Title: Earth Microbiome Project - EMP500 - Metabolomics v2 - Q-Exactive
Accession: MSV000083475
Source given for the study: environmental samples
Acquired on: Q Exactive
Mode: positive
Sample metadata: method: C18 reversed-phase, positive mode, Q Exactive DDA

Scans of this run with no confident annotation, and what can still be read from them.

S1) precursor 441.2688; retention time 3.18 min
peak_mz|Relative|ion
73.0650|52|C4H9O+
87.0441|335|C4H7O2+
89.0597|1000|C4H9O2+
107.0703|29|
117.0909|41|C6H13O2+
131.0700|46|C6H11O3+
133.0858|354|C6H13O3+
175.0965|14|
177.1121|45|C8H17O4+
-> Ion formula C20H41O10+; adduct and structure open. Estimated probability 1.00.
Candidates, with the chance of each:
- decaethylene glycol, OCCOCCOCCOCCOCCOCCOCCOCCOCCOCCO as [M+H-H2O]+: 20%
- CCOCCOCCOCCOCCOCCOCCOCCOCCC(=O)OC as [M+H]+: 10%
- C=COCCOCCOCCOCCOCCOCCOCCOCCOCCO as [M+H]+ (in silico): 7%
- 1,4,7,10,13,16,19,22,25,28-decaoxacyclotriacontane, C1COCCOCCOCCOCCOCCOCCOCCOCCOCCO1 as [M+H]+: 5%
- other: 58%

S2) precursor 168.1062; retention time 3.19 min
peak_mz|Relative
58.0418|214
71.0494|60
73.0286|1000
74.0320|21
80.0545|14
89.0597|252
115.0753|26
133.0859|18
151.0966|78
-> Unassigned.

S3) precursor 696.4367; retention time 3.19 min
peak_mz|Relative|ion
73.0650|25|
87.0441|172|C4H7O2+
89.0597|1000|C4H9O2+ (*CCOCCO)
117.0907|12|
131.0701|37|
133.0858|503|C6H13O3+ (*CCOCCOCCO)
175.0963|21|
177.1119|106|C8H17O4+ (*CCOCCOCCOCCO)
221.1381|17|
-> Likely HO-PEG15-OH, OCCOCCOCCOCCOCCOCCOCCOCCOCCOCCOCCOCCOCCOCCOCCO (C30H62O16, [M+NH4]+). Class: Organooxygen compounds. Estimated probability 0.89.
Candidates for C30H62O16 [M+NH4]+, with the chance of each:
- HO-PEG15-OH, OCCOCCOCCOCCOCCOCCOCCOCCOCCOCCOCCOCCOCCOCCOCCO: 89%
- other: 11%

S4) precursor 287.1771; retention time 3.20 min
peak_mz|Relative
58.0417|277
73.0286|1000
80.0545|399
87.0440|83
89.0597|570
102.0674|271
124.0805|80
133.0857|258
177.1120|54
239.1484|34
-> Small ions: 89.0597 C4H9O2+, 87.0440 C4H7O2+, 73.0286 C3H5O2+. Commonly read as 89.0597 (polyethylene glycol unit), though other structures fit.

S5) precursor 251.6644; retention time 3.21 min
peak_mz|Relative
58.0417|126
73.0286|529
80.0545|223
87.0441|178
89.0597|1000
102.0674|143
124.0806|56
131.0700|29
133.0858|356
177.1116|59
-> Unknown.

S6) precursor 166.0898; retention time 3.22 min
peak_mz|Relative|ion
68.0497|70|C4H6N+
73.0287|42|C3H5O2+
73.0650|41|C4H9O+
87.0439|94|C4H7O2+
89.0596|1000|C4H9O2+
107.0701|39|
112.0753|127|C6H10NO+
115.9647|46|
142.9667|118|
157.0547|43|
-> Best ion formula, uncertain: C6H16NO2S+. Possibly formed in the source. Estimated probability 0.56.

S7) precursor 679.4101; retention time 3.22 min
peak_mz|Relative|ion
59.0496|11|
73.0650|29|
87.0440|167|C4H7O2+
89.0597|1000|C4H9O2+ (*CCOCCO)
117.0909|21|
131.0703|45|C6H11O3+
133.0858|499|C6H13O3+ (*CCOCCOCCO)
175.0960|15|
177.1116|86|C8H17O4+ (*CCOCCOCCOCCO)
-> Likely HO-PEG15-OH, OCCOCCOCCOCCOCCOCCOCCOCCOCCOCCOCCOCCOCCOCCOCCO (C30H62O16, [M+H]+). Estimated probability 0.86.
Candidates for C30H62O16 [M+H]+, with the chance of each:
- HO-PEG15-OH, OCCOCCOCCOCCOCCOCCOCCOCCOCCOCCOCCOCCOCCOCCOCCO: 86%
- other: 14%

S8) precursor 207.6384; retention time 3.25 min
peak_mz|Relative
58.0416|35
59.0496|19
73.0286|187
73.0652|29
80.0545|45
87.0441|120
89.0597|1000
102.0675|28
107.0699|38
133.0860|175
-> No annotation.

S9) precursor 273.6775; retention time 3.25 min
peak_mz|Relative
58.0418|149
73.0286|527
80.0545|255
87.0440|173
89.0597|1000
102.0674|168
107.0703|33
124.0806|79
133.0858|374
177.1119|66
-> Small ions: 73.0286 C3H5O2+.

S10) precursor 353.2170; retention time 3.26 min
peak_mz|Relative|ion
58.0417|53|
73.0286|188|C3H5O2+
73.0650|47|C4H9O+
80.0545|108|
87.0441|217|C4H7O2+
89.0597|1000|C4H9O2+
102.0674|71|
131.0701|35|
133.0858|348|C6H13O3+
177.1119|54|C8H17O4+
-> Ion formula C16H33O8+; adduct and structure open. Estimated probability 1.00.
Candidates, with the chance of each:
- Octaethylene glycol, OCCOCCOCCOCCOCCOCCOCCOCCO as [M+H-H2O]+: 40%
- 1,4,7,10,13,16,19,22-octaoxacyclotetracosane, C1COCCOCCOCCOCCOCCOCCOCCO1 as [M+H]+: 39%
- other: 21%

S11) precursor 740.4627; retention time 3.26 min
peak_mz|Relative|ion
73.0286|10|
73.0651|24|
87.0441|182|C4H7O2+
89.0597|1000|C4H9O2+ (*CCOCCO)
117.0908|18|
131.0702|40|
133.0858|435|C6H13O3+ (*CCOCCOCCO)
175.0960|17|
177.1120|87|C8H17O4+ (*CCOCCOCCOCCO)
221.1384|14|
-> Likely HO-PEG16-OH, OCCOCCOCCOCCOCCOCCOCCOCCOCCOCCOCCOCCOCCOCCOCCOCCO (C32H66O17, [M+NH4]+). Class: Organooxygen compounds. Estimated probability 0.84.
Candidates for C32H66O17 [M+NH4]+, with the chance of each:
- HO-PEG16-OH, OCCOCCOCCOCCOCCOCCOCCOCCOCCOCCOCCOCCOCCOCCOCCOCCO: 84%
- other: 16%

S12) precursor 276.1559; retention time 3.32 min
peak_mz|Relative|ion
67.0158|59|C2H4NaO+
73.0650|27|
87.0441|47|C4H7O2+
89.0597|1000|
107.0702|26|
131.0703|35|
133.0858|472|
177.1120|145|
195.1212|16|
221.1365|21|
-> Best ion formula, uncertain: C14H23NNaO3+. A better scan would help confirm this. Estimated probability 0.73.

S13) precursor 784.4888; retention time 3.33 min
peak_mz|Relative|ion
73.0286|13|
73.0649|27|
87.0441|196|C4H7O2+
89.0597|1000|C4H9O2+ (*CCOCCO)
117.0910|23|
131.0701|42|C6H11O3+
133.0858|524|C6H13O3+ (*CCOCCOCCO)
175.0967|26|
177.1120|102|C8H17O4+ (*CCOCCOCCOCCO)
221.1384|17|
-> Likely HO-PEG17-OH, OCCOCCOCCOCCOCCOCCOCCOCCOCCOCCOCCOCCOCCOCCOCCOCCOCCO (C34H70O18, [M+NH4]+). Estimated probability 0.87.
Candidates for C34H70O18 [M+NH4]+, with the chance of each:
- HO-PEG17-OH, OCCOCCOCCOCCOCCOCCOCCOCCOCCOCCOCCOCCOCCOCCOCCOCCOCCO: 87%
- other: 13%

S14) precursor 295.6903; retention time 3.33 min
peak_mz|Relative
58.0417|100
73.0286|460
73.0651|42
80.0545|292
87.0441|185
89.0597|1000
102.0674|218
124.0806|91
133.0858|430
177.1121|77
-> Small ions: 89.0597 C4H9O2+, 87.0441 C4H7O2+, 73.0286 C3H5O2+. Commonly read as 89.0597 (polyethylene glycol unit), though other structures fit.

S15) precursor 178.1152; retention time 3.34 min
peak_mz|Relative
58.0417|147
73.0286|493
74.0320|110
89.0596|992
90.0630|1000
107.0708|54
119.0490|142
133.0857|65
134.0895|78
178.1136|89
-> Ion formula C8H17O4+; adduct and structure open. The selected precursor is its M+1 isotope peak. Estimated probability 0.98.
